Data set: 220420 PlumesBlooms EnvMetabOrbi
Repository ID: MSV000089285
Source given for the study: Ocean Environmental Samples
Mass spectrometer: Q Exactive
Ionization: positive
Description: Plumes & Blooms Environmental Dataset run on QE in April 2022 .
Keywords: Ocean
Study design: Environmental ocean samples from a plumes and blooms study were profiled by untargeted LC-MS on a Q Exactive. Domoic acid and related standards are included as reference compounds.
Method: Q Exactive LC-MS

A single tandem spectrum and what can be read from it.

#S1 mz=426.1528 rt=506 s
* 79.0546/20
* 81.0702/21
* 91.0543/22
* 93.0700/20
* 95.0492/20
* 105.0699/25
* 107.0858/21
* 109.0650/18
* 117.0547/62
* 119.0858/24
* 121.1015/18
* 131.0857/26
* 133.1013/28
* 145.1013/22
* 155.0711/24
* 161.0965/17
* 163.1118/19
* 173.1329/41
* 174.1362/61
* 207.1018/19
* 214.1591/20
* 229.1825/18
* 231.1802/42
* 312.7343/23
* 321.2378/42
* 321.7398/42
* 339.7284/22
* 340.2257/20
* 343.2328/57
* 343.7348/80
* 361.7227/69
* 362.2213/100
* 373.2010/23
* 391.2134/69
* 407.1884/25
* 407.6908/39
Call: Low-mass fragments fit 173.1329 C13H17+, 163.1118 C11H15O+, 145.1013 C11H13+, 133.1013 C10H13+, 131.0857 C10H11+, 121.1015 C9H13+, 119.0858 C9H11+, 117.0547 C5H9O3+, 109.0650 C7H9O+, 107.0858 C8H11+, 105.0699 C8H9+, 95.0492 C6H7O+, 93.0700 C7H9+, 91.0543 C7H7+, 81.0702 C6H9+, 79.0546 C6H7+. Commonly read as 91.0543 (benzyl or tropylium), though other structures fit.
